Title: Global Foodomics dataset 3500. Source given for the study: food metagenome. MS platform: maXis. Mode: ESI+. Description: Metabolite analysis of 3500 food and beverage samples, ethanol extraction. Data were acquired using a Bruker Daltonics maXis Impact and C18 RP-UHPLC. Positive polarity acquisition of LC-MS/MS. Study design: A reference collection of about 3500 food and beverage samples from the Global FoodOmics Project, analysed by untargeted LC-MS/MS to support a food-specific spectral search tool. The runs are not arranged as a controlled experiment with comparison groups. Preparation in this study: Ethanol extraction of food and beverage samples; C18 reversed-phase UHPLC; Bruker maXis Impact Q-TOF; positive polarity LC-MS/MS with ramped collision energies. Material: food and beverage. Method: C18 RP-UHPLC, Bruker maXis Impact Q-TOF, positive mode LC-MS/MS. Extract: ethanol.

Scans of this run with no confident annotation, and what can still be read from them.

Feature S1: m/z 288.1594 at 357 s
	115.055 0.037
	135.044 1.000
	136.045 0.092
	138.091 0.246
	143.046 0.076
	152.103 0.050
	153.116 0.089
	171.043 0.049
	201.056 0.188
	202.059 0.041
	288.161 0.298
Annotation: Tentatively Piperanine, O=C(C=CCCc1ccc2c(c1)OCO2)N1CCCCC1 (C17H21NO3, [M+H]+). A better scan would help confirm this. Confidence 0.56.
Assigned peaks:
- 288.161 = C17H22NO3+ (precursor)
- 171.043 = C11H7O2+ loss of C6H15NO
- 138.091 = C8H12NO+ loss of C9H10O2
- 135.044 = C8H7O2+ loss of C9H15NO
Possible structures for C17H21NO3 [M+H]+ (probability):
- Piperanine, O=C(C=CCCc1ccc2c(c1)OCO2)N1CCCCC1: 0.56
- none of these: 0.44

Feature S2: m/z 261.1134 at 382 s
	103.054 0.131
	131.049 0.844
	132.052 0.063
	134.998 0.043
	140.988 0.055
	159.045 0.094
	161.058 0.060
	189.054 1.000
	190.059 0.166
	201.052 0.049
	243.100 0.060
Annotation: [M+H]+ of C15H16O4; a weak lead is Isomeranzin, COc1ccc2ccc(=O)oc2c1CC(=O)C(C)C or something close to it. Confidence 0.56.
Assigned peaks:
- 243.100 = C15H15O3+ loss of H2O
- 189.054 = C11H9O3+ loss of C4H8O
- 131.049 = C9H7O+ loss of C6H10O3
- 103.054 = C8H7+ loss of C7H10O4
Possible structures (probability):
- Meranzin, COc1ccc2ccc(=O)oc2c1CC(O)C(C)(C)O as [M+H-H2O]+: 0.13
- Isomeranzin, COc1ccc2ccc(=O)oc2c1CC(=O)C(C)C as [M+H]+: 0.09
- Meranzin, COc1ccc2ccc(=O)oc2c1CC1OC1(C)C as [M+H]+: 0.08
- none of these: 0.70

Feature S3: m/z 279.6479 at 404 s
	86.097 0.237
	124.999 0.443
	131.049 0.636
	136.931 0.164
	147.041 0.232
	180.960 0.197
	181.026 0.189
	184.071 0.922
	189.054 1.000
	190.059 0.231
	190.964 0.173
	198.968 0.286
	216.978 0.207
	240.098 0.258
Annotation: Likely inorganic or metal-containing ion. A better scan would help confirm this. Confidence 0.63.

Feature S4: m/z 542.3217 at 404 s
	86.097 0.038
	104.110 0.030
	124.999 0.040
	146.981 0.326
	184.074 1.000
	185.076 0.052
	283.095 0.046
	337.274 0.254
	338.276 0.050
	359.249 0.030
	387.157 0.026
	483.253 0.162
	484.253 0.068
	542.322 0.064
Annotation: Best ion formula, uncertain: C26H50NNaO7P+. Confidence 0.87.
Assigned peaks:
- 542.322 = C26H50NNaO7P+ (precursor)
- 337.274 = C21H37O3+
- 146.981 = C2H5NaO4P+

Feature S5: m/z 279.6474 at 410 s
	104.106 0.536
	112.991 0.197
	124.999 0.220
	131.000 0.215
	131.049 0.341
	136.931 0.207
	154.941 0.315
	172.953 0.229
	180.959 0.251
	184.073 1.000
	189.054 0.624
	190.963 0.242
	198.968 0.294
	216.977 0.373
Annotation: Likely inorganic or metal-containing ion. A better scan would help confirm this. Confidence 0.71.

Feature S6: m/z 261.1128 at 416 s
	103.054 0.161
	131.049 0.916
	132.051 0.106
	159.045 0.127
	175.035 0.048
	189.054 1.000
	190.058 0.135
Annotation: [M+H]+ of C15H16O4; a weak lead is Isomeranzin, COc1ccc2ccc(=O)oc2c1CC(=O)C(C)C or something close to it. Class: Coumarins and derivatives. Confidence 0.56.
Assigned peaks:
- 189.054 = C11H9O3+ loss of C4H8O
- 131.049 = C9H7O+ loss of C6H10O3
- 103.054 = C8H7+ loss of C7H10O4
Possible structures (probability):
- Meranzin, COc1ccc2ccc(=O)oc2c1CC(O)C(C)(C)O as [M+H-H2O]+: 0.13
- Isomeranzin, COc1ccc2ccc(=O)oc2c1CC(=O)C(C)C as [M+H]+: 0.09
- Meranzin, COc1ccc2ccc(=O)oc2c1CC1OC1(C)C as [M+H]+: 0.08
- none of these: 0.70

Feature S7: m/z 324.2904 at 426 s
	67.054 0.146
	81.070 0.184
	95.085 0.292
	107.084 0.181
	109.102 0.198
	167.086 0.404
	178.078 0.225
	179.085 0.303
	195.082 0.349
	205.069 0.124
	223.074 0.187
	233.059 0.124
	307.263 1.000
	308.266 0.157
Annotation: The ion is C20H38NO2+.

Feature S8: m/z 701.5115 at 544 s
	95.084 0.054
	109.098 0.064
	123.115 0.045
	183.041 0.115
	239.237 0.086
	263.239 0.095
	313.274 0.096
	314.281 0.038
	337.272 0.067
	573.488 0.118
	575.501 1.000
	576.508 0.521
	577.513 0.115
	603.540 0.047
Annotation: Likely formula C39H73O8P ([M+H]+, ion C39H74O8P+). Class: Glycerophospholipids. Confidence 0.99.
Assigned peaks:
- 576.508 = C37H68O4+•
- 575.501 = C37H67O4+ loss of C2H7O4P
- 573.488 = C37H65O4+ loss of C2H9O4P
- 337.272 = C21H37O3+
- 313.274 = C19H37O3+
- 239.237 = C16H31O+
- 183.041 = C5H12O5P+
Possible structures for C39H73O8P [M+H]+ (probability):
- 1-palmitoyl-2-linoleoyl-glycero-3-phosphoethanol, CCCCCC=CCC=CCCCCCCCC(=O)OC(COC(=O)CCCCCCCCCCCCCCC)COP(=O)(O)OCC: 0.30
- CCCCCC=CCC=CCCCCCCCC(=O)OCC(COP(=O)(O)OCC)OC(=O)CCCCCCCCCCCCCCC: 0.13
- CCCCCC=CCC=CCCCCCCCC(=O)OC(COC(=O)C(C)CCCCCCCCCCCCC)COP(=O)(O)OCC: 0.03
- none of these: 0.54
